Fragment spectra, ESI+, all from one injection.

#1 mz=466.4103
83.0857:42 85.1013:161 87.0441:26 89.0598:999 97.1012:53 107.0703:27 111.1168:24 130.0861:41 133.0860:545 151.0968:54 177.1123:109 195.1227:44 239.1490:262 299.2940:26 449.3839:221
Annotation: [M+NH4]+ of C25H52O6; a weak lead is CCCCCCCCCCCCCCCOCCOCCOCCOCCOCCO or something close to it. Likely class: Organooxygen compounds. (p = 0.53). RT = 698 s.
Peak formulas, by exact mass: m/z 449.3839 C25H53O6+ (NH3 lost) | m/z 239.1490 C10H23O6+ | m/z 195.1227 C8H19O5+ | m/z 151.0968 C6H15O4+ | m/z 97.1012 C7H13+ | m/z 85.1013 C6H13+ | m/z 83.0857 C6H11+
Chance of each structure for C25H52O6 [M+NH4]+: 0.53 CCCCCCCCCCCCCCCOCCOCCOCCOCCOCCO | 0.47 not listed

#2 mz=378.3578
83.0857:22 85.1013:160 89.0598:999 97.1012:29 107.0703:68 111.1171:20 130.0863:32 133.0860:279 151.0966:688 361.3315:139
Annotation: [M+NH4]+ of C21H44O4; a weak lead is 2-[2-(2-pentadecoxyethoxy)ethoxy]ethanol, CCCCCCCCCCCCCCCOCCOCCOCCO or something close to it. Likely class: Organooxygen compounds. (p = 0.66). RT = 698 s.
Peak formulas, by exact mass: m/z 361.3315 C21H45O4+ (NH3 lost) | m/z 151.0966 C6H15O4+ | m/z 107.0703 C4H11O3+ | m/z 85.1013 C6H13+
Chance of each structure for C21H44O4 [M+NH4]+: 0.66 2-[2-(2-pentadecoxyethoxy)ethoxy]ethanol, CCCCCCCCCCCCCCCOCCOCCOCCO | 0.34 not listed

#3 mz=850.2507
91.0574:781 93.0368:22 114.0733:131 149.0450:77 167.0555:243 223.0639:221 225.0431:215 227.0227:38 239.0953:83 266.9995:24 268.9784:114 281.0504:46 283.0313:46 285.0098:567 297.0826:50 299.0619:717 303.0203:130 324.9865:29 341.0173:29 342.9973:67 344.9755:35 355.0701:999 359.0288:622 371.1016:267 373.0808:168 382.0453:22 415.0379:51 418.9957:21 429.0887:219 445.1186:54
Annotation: Reads as siloxane background ion. (p = 0.95). RT = 699 s

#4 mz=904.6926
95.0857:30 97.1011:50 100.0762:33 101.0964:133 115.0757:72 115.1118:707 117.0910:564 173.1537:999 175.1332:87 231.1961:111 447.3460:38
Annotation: Best ion formula, uncertain: C46H98NO15+. Likely class: Organooxygen compounds. (p = 0.66). RT = 699 s.
Peak formulas, by exact mass: m/z 231.1961 C13H27O3+ | m/z 175.1332 C9H19O3+ | m/z 173.1537 C10H21O2+ | m/z 117.0910 C6H13O2+ | m/z 115.1118 C7H15O+ | m/z 115.0757 C6H11O2+ | m/z 101.0964 C6H13O+ | m/z 97.1011 C7H13+
Chance of each structure for C46H94O15 [M+NH4]+: 0.43 CCCCOCC(C)OCC(C)OCC(C)OCC(C)OCC(C)OCC(C)OCC(C)OCC(C)OCC(C)OCC(C)OCC(C)OCC(C)OCC(C)OCC(C)O | 0.09 CCCCOC(C)COC(C)COC(C)COC(C)COC(C)COC(C)COC(C)COC(C)COC(C)COC(C)COC(C)COC(C)COC(C)COC(C)CO | 0.48 not listed

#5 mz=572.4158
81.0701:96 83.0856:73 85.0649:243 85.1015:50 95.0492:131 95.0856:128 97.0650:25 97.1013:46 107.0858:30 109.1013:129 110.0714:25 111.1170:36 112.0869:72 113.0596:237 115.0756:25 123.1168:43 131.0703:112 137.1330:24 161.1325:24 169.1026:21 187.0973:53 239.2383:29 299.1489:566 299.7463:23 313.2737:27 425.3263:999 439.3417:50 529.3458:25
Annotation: Best ion formula, uncertain: C31H58NO8+. RT = 699 s.
Peak formulas, by exact mass: m/z 439.3417 C26H47O5+ | m/z 425.3263 C25H45O5+ | m/z 299.1489 C15H23O6+ | m/z 187.0973 C9H15O4+ | m/z 131.0703 C6H11O3+ | m/z 123.1168 C9H15+ | m/z 113.0596 C6H9O2+ | m/z 109.1013 C8H13+ | m/z 97.1013 C7H13+ | m/z 95.0856 C7H11+ | m/z 95.0492 C6H7O+ | m/z 85.1015 C6H13+ | m/z 85.0649 C5H9O+ | m/z 83.0856 C6H11+ | m/z 81.0701 C6H9+

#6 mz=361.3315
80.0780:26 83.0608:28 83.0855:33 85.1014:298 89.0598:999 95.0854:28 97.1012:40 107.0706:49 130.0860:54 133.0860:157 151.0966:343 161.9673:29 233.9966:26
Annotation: Likely 2-[2-(2-pentadecoxyethoxy)ethoxy]ethanol, CCCCCCCCCCCCCCCOCCOCCOCCO or a close isomer (C21H44O4, [M+H]+). (p = 0.74). RT = 700 s.
Peak formulas, by exact mass: m/z 151.0966 C6H15O4+ | m/z 107.0706 C4H11O3+ | m/z 97.1012 C7H13+ | m/z 85.1014 C6H13+
Chance of each structure for C21H44O4 [M+H]+: 0.74 2-[2-(2-pentadecoxyethoxy)ethoxy]ethanol, CCCCCCCCCCCCCCCOCCOCCOCCO | 0.26 not listed

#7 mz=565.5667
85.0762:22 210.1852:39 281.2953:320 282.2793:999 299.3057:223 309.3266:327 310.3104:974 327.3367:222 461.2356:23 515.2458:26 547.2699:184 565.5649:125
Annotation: Likely N-[2-(hexadecanoylamino)ethyl]octadecanamide, CCCCCCCCCCCCCCCCCC(=O)NCCNC(=O)CCCCCCCCCCCCCCC or a close isomer (C36H72N2O2, [M+H]+). Likely class: Fatty Acyls. (p = 0.73). RT = 700 s.
Peak formulas, by exact mass: m/z 565.5649 C36H73N2O2+ (precursor) | m/z 327.3367 C20H43N2O+ | m/z 310.3104 C20H40NO+ | m/z 309.3266 C20H41N2+ | m/z 299.3057 C18H39N2O+ | m/z 282.2793 C18H36NO+ | m/z 281.2953 C18H37N2+
Chance of each structure for C36H72N2O2 [M+H]+: 0.73 N-[2-(hexadecanoylamino)ethyl]octadecanamide, CCCCCCCCCCCCCCCCCC(=O)NCCNC(=O)CCCCCCCCCCCCCCC | 0.27 not listed

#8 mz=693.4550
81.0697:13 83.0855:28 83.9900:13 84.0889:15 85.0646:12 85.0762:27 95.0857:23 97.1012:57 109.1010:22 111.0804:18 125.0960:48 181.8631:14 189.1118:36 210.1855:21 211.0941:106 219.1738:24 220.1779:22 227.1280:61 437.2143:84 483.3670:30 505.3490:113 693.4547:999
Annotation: Best ion formula, uncertain: C37H66NaO10+. RT = 702 s.
Peak formulas, by exact mass: m/z 693.4547 C37H66NaO10+ (precursor) | m/z 505.3490 C28H50NaO6+ | m/z 437.2143 C21H34NaO8+ | m/z 227.1280 C12H19O4+ | m/z 219.1738 C15H23O+ | m/z 211.0941 C9H16NaO4+ | m/z 189.1118 C9H17O4+ | m/z 125.0960 C8H13O+ | m/z 111.0804 C7H11O+ | m/z 109.1010 C8H13+ | m/z 97.1012 C7H13+ | m/z 95.0857 C7H11+ | m/z 85.0646 C5H9O+ | m/z 83.0855 C6H11+ | m/z 81.0697 C6H9+

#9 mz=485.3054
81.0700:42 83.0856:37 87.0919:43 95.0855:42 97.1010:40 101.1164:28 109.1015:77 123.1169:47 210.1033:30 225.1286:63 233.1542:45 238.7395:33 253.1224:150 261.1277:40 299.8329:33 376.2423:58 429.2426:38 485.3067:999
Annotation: Losses from the precursor: C4H8 to 429.2426. Low-mass fragments fit 123.1169 C9H15+, 109.1015 C8H13+, 97.1010 C7H13+, 95.0855 C7H11+, 87.0919 C4H11N2+, 83.0856 C6H11+, 81.0700 C6H9+. RT = 704 s

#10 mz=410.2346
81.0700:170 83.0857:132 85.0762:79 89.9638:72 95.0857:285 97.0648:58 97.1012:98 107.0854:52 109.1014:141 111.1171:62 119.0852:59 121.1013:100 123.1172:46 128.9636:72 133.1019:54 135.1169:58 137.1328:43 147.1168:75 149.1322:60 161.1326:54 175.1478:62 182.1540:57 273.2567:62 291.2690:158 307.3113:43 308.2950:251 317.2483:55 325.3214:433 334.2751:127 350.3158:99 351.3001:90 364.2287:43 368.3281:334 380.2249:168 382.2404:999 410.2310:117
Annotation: Losses from the precursor: CO to 382.2404, CH2O to 380.2249. Low-mass fragments fit 161.1326 C12H17+, 149.1322 C11H17+, 147.1168 C11H15+, 135.1169 C10H15+, 121.1013 C9H13+, 119.0852 C9H11+, 111.1171 C8H15+, 109.1014 C8H13+, 107.0854 C8H11+, 97.1012 C7H13+, 97.0648 C6H9O+, 95.0857 C7H11+, 85.0762 C4H9N2+, 83.0857 C6H11+, 81.0700 C6H9+. RT = 705 s

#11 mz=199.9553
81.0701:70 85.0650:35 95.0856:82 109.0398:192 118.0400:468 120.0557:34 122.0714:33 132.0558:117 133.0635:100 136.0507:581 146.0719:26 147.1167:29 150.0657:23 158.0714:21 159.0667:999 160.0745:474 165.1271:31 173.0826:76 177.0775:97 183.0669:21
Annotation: No confident match or formula. RT = 706 s

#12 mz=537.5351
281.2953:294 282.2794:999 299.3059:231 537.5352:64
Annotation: Likely N-[2-(hexadecanoylamino)ethyl]hexadecanamide, CCCCCCCCCCCCCCCC(=O)NCCNC(=O)CCCCCCCCCCCCCCC or a close isomer (C34H68N2O2, [M+H]+). Likely class: Fatty Acyls. (p = 0.73). RT = 709 s.
Peak formulas, by exact mass: m/z 537.5352 C34H69N2O2+ (precursor) | m/z 299.3059 C18H39N2O+ | m/z 282.2794 C18H36NO+ | m/z 281.2953 C18H37N2+
Chance of each structure for C34H68N2O2 [M+H]+: 0.73 N-[2-(hexadecanoylamino)ethyl]hexadecanamide, CCCCCCCCCCCCCCCC(=O)NCCNC(=O)CCCCCCCCCCCCCCC | 0.04 2-hexyl-N-[2-(2-hexyldecanoylamino)ethyl]decanamide, CCCCCCCCC(CCCCCC)C(=O)NCCNC(=O)C(CCCCCC)CCCCCCCC | 0.23 not listed

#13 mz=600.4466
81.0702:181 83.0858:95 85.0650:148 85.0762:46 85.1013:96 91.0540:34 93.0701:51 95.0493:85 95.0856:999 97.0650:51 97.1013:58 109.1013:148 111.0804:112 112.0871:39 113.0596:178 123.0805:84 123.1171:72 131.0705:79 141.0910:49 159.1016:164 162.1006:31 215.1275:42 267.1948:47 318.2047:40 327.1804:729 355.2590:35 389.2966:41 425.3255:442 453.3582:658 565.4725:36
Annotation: Best ion formula, uncertain: C33H62NO8+. RT = 712 s.
Peak formulas, by exact mass: m/z 453.3582 C27H49O5+ | m/z 425.3255 C25H45O5+ | m/z 327.1804 C17H27O6+ | m/z 267.1948 C16H27O3+ | m/z 215.1275 C11H19O4+ | m/z 159.1016 C8H15O3+ | m/z 141.0910 C8H13O2+ | m/z 131.0705 C6H11O3+ | m/z 123.1171 C9H15+ | m/z 123.0805 C8H11O+ | m/z 113.0596 C6H9O2+ | m/z 111.0804 C7H11O+ | m/z 109.1013 C8H13+ | m/z 97.1013 C7H13+ | m/z 97.0650 C6H9O+ | m/z 95.0856 C7H11+ | m/z 95.0493 C6H7O+ | m/z 93.0701 C7H9+ | m/z 85.1013 C6H13+ | m/z 85.0650 C5H9O+ | m/z 83.0858 C6H11+ | m/z 81.0702 C6H9+

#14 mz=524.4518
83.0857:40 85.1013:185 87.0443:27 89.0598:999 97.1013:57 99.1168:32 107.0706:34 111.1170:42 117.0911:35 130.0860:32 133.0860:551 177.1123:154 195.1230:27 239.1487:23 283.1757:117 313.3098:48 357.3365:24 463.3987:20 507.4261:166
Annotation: [M+NH4]+ of C28H58O7; a weak lead is CCCCCCCCCCCCCCCCOCCOCCOCCOCCOCCOCCO or something close to it. (p = 0.57). RT = 713 s.
Peak formulas, by exact mass: m/z 507.4261 C28H59O7+ (NH3 lost) | m/z 283.1757 C12H27O7+ | m/z 111.1170 C8H15+ | m/z 97.1013 C7H13+ | m/z 85.1013 C6H13+
Chance of each structure for C28H58O7 [M+NH4]+: 0.57 CCCCCCCCCCCCCCCCOCCOCCOCCOCCOCCOCCO | 0.43 not listed

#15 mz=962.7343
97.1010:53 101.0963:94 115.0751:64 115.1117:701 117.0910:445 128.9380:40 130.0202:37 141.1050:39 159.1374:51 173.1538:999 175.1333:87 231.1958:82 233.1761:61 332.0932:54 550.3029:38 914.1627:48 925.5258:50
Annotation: Best ion formula, uncertain: C49H104NO16+. (p = 0.50). RT = 713 s.
Peak formulas, by exact mass: m/z 231.1958 C13H27O3+ | m/z 175.1333 C9H19O3+ | m/z 173.1538 C10H21O2+ | m/z 159.1374 C9H19O2+ | m/z 117.0910 C6H13O2+ | m/z 115.1117 C7H15O+ | m/z 115.0751 C6H11O2+ | m/z 101.0963 C6H13O+ | m/z 97.1010 C7H13+
Chance of each structure for C49H100O16 [M+NH4]+: 0.13 CCCCOCC(C)OCC(C)OCC(C)OCC(C)OCC(C)OCC(C)OCC(C)OCC(C)OCC(C)OCC(C)OCC(C)OCC(C)OCC(C)OCC(C)OCC(C)O (in silico) | 0.87 not listed

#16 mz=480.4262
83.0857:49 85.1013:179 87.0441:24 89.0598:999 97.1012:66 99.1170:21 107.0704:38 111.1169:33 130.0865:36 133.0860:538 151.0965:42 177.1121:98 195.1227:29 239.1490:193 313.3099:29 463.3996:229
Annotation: [M+NH4]+ of C26H54O6; a weak lead is 2-[2-[2-[2-(2-hexadecoxyethoxy)ethoxy]ethoxy]ethoxy]ethanol, CCCCCCCCCCCCCCCCOCCOCCOCCOCCOCCO or something close to it. Likely class: Organooxygen compounds. (p = 0.69). RT = 715 s.
Peak formulas, by exact mass: m/z 463.3996 C26H55O6+ (NH3 lost) | m/z 239.1490 C10H23O6+ | m/z 151.0965 C6H15O4+ | m/z 97.1012 C7H13+ | m/z 85.1013 C6H13+ | m/z 83.0857 C6H11+
Chance of each structure for C26H54O6 [M+NH4]+: 0.69 2-[2-[2-[2-(2-hexadecoxyethoxy)ethoxy]ethoxy]ethoxy]ethanol, CCCCCCCCCCCCCCCCOCCOCCOCCOCCOCCO | 0.31 not listed

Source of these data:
Source given for the study: environmental samples
Instrument: Q Exactive
This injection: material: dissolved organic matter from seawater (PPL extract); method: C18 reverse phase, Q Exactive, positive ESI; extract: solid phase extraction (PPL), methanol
Title: Lab ETNP 2017 and 2018
Keywords: DOM, marine metabolomes
